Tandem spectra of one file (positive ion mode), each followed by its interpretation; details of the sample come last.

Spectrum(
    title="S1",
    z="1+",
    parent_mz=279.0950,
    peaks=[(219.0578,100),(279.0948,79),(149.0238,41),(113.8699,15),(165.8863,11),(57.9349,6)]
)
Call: Ranked ion formulas (unconfirmed): C11H14F3N2O3+ 0.12. Observed at 7.5 min.

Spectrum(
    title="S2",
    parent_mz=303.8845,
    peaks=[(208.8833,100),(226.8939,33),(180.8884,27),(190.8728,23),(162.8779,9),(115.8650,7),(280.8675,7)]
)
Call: Likely inorganic or metal-containing ion. Observed at 7.6 min.

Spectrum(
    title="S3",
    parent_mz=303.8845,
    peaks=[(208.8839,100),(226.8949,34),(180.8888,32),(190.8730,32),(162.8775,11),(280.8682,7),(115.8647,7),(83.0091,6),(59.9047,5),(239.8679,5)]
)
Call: Likely inorganic or metal-containing ion. Observed at 7.6 min.

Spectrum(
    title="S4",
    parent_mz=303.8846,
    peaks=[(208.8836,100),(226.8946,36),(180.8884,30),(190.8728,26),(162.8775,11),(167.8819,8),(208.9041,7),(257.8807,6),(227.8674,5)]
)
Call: Likely inorganic or metal-containing ion. Observed at 7.8 min.

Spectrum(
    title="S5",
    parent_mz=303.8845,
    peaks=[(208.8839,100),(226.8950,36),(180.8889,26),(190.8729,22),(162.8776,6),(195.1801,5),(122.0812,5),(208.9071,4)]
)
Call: Likely inorganic or metal-containing ion. Observed at 7.8 min.

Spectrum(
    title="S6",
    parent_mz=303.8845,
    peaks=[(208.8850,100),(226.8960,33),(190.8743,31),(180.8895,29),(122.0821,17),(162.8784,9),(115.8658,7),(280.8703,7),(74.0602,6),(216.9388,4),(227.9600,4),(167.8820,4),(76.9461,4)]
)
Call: Likely inorganic or metal-containing ion. Observed at 7.9 min.

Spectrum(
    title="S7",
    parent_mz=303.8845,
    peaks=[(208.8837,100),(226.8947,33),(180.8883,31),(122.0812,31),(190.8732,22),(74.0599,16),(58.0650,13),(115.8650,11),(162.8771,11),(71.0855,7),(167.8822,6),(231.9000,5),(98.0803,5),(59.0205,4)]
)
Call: Likely inorganic or metal-containing ion. Observed at 8.1 min.

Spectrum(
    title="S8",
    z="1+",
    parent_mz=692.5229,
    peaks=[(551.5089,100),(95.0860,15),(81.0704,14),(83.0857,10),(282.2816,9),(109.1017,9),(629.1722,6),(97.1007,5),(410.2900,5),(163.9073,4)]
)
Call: Composition C37H75NO8P+; not identified further. A better scan would help confirm this. Observed at 8.1 min.

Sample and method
Instrument: Orbitrap ID-X
Run details: method: Orbitrap ID-X LC-MS/MS; run type: blank
Title: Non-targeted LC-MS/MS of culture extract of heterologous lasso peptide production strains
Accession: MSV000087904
